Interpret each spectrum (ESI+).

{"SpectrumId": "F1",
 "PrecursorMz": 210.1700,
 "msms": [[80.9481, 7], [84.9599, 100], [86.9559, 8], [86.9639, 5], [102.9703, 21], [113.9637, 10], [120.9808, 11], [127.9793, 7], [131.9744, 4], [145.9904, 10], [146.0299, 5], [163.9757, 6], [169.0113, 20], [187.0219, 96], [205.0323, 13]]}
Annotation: Ion formula probably C9H24NO4+. This ion alone may not settle the call. Much of the strong signal is not assigned to this ion. It comes off at 0.7 min.

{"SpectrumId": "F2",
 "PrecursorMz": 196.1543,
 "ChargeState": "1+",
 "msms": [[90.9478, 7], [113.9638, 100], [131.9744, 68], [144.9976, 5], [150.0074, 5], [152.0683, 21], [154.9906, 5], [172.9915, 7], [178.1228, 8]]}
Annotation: Ion formula probably C8H22NO4+. The call may need more than this one scan. Much of the strong signal is not assigned to this ion. It comes off at 0.7 min.

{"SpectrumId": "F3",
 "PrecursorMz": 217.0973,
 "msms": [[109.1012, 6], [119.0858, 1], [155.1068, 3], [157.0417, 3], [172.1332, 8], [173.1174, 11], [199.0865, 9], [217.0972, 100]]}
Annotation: Losses from the precursor: H2O to 199.0865. Small ions: 155.1068 C9H15O2+, 109.1012 C8H13+. No formula scored well. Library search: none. It comes off at 4.2 min.

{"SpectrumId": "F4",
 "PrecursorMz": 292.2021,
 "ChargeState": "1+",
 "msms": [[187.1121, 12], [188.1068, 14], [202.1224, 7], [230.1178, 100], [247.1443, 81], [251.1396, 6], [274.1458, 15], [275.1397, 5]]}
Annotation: Losses from the precursor: C2H7N to 247.1443. Formula candidates: C16H26N3O2+ (score 0.16, explains 51%). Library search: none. It comes off at 4.4 min.

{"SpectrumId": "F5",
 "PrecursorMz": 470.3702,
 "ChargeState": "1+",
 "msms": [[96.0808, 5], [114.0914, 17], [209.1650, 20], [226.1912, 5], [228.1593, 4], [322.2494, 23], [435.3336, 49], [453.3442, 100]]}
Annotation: Tentatively O=C1CCCCCNC(=O)CCCCCNC(=O)CCCCCNC(=O)CCCCCN1 (C24H44N4O4, [M+NH4]+). Likely class: Lactams. It comes off at 4.5 min.
Peak formulas, by exact mass: m/z 453.3442 C24H45N4O4+ (NH3 lost); m/z 435.3336 C24H43N4O3+ (H2O + NH3 lost); m/z 322.2494 C18H32N3O2+; m/z 228.1593 C12H22NO3+; m/z 226.1912 C12H24N3O+; m/z 209.1650 C12H21N2O+; m/z 114.0914 C6H12NO+; m/z 96.0808 C6H10N+
Structure candidates for C24H44N4O4 [M+NH4]+, most likely first: O=C1CCCCCNC(=O)CCCCCNC(=O)CCCCCNC(=O)CCCCCN1, p=63%; not listed, p=37%

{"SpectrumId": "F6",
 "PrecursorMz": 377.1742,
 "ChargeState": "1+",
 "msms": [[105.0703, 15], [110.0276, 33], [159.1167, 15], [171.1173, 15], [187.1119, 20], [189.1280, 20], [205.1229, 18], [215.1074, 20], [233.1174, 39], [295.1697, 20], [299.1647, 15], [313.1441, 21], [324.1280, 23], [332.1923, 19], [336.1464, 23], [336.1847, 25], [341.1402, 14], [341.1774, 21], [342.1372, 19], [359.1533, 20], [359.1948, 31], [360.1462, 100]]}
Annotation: Ion formula probably C16H29N2O6S+. This ion alone may not settle the call. It comes off at 5.1 min.
Peak formulas, by exact mass: m/z 342.1372 C16H24NO5S+ (H2O + NH3 lost); m/z 313.1441 C11H25N2O6S+ (C5H4 lost); m/z 295.1697 C12H27N2O4S+ (C4H2O2 lost); m/z 233.1174 C14H17O3+; m/z 215.1074 C14H15O2+; m/z 205.1229 C13H17O2+; m/z 189.1280 C13H17O+; m/z 187.1119 C13H15O+; m/z 171.1173 C13H15+; m/z 159.1167 C12H15+; m/z 110.0276 C2H8NO2S+; m/z 105.0703 C8H9+

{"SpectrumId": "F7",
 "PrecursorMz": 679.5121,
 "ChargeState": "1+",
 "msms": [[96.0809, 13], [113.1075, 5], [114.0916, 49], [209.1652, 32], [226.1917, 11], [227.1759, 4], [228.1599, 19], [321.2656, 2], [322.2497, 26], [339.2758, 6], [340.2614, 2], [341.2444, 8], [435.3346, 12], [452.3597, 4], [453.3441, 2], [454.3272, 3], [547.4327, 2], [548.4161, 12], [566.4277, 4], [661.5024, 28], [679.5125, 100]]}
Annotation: Ion formula probably C36H67N6O6+. A better scan would help confirm this. It comes off at 5.2 min.
Peak formulas, by exact mass: m/z 679.5125 precursor; m/z 661.5024 C36H65N6O5+ (H2O lost); m/z 566.4277 C30H56N5O5+; m/z 548.4161 C30H54N5O4+; m/z 547.4327 C30H55N6O3+; m/z 454.3272 C24H44N3O5+; m/z 453.3441 C24H45N4O4+; m/z 452.3597 C24H46N5O3+; m/z 339.2758 C18H35N4O2+; m/z 322.2497 C18H32N3O2+; m/z 321.2656 C18H33N4O+; m/z 228.1599 C12H22NO3+; m/z 227.1759 C12H23N2O2+; m/z 226.1917 C12H24N3O+; m/z 209.1652 C12H21N2O+; m/z 114.0916 C6H12NO+; m/z 113.1075 C6H13N2+; m/z 96.0809 C6H10N+

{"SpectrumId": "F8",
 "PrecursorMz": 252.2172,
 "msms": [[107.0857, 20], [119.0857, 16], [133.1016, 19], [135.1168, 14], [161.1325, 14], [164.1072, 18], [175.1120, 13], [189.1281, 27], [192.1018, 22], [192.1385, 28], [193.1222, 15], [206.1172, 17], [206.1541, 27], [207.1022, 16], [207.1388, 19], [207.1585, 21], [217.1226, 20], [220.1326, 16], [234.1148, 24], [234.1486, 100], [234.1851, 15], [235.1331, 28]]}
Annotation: The ion is C12H30NO4+. A better scan would help confirm this. It comes off at 5.3 min.

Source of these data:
Source given for the study: environmental samples
Instrument: Q Exactive
Study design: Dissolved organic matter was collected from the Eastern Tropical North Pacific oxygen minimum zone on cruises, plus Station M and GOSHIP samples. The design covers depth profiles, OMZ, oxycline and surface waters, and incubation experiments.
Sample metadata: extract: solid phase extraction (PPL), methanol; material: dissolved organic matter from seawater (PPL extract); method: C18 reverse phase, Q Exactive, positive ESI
Title: Lab ETNP 2017 and 2018
Keywords: DOM, marine metabolomes
